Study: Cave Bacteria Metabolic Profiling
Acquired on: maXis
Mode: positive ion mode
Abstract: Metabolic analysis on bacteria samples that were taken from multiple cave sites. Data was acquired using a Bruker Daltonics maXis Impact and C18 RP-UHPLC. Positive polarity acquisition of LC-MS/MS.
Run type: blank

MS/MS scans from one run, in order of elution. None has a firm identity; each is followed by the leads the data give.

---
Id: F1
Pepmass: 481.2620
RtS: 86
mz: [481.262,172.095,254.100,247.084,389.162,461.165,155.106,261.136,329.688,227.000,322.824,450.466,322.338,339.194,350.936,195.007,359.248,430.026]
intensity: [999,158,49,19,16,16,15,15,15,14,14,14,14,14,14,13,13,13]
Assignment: Tentative composition C20H42NaO11+. This ion alone may not settle the call.

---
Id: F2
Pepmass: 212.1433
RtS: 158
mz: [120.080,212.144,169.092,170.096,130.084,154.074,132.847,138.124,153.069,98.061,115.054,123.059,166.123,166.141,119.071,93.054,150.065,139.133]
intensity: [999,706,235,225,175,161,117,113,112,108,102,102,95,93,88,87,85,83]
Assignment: Likely formula C15H17N ([M+H]+, ion C15H18N+). Estimated probability 0.90.
Possible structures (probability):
  pronethalol, CC(C)NCC(O)c1ccc2ccccc2c1 as [M+H-H2O]+ (7%)
  N-phenyl-4-propan-2-ylaniline, CC(C)c1ccc(Nc2ccccc2)cc1 as [M+H]+ (3%)
  none of these (90%)
Annotated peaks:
  212.144 precursor
  170.096 C12H12N+ (C3H6 lost)
  153.069 C12H9+ (C3H9N lost)
  120.080 C8H10N+ (C7H8 lost)
  115.054 C9H7+ (C6H11N lost)

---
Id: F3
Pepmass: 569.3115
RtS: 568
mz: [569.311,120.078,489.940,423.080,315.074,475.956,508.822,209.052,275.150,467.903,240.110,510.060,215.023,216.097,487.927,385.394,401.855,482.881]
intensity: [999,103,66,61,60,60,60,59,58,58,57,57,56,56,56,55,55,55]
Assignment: Tentative composition C24H50NaO13+. This ion alone may not settle the call.

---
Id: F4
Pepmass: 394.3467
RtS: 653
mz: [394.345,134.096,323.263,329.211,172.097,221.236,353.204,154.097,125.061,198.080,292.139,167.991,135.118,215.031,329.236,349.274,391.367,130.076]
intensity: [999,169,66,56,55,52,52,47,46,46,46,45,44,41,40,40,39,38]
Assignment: Tentative composition C28H44N+. A better scan would help confirm this.

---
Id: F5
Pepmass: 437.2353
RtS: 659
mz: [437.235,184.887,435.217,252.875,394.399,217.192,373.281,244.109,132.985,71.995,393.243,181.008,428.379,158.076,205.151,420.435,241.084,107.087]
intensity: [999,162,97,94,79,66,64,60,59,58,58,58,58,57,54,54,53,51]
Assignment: Losses from the precursor: CO2 to 393.243. Fragments with one fitting formula: 107.087 C8H11+. No formula scored well. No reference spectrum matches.

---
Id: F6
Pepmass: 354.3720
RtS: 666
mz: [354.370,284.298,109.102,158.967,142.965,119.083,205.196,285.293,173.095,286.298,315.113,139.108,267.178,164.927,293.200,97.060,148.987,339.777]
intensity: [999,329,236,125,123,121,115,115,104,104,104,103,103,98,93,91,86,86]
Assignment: Composition C23H48NO+; not identified further. A better scan would help confirm this.

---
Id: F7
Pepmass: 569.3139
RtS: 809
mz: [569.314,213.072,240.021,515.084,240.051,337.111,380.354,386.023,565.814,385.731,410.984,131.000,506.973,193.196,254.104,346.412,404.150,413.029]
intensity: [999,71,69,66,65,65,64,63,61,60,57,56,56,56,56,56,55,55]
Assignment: Tentative composition C24H50NaO13+. This ion alone may not settle the call.

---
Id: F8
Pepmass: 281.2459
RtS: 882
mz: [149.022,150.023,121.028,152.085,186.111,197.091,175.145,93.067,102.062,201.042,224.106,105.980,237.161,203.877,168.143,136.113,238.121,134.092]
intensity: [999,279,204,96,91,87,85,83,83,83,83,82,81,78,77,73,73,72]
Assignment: No formula scored well. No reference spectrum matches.

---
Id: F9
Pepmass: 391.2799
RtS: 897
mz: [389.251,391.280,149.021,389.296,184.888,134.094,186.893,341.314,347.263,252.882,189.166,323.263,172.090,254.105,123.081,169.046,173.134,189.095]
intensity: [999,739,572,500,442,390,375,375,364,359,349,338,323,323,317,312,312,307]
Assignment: Tentative composition C24H39O4+. A better scan would help confirm this. Much of the strong signal is not assigned to this ion.

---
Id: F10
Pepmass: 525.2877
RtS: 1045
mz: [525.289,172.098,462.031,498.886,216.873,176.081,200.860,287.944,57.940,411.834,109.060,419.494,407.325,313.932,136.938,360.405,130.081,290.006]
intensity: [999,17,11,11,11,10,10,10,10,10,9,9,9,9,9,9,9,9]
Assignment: Tentative composition C22H46NaO12+. This ion alone may not settle the call.

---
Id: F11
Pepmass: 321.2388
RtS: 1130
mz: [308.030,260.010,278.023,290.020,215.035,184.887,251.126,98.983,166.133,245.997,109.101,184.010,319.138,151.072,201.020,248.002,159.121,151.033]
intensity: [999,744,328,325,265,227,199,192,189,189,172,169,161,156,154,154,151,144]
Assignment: No formula scored well. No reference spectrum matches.
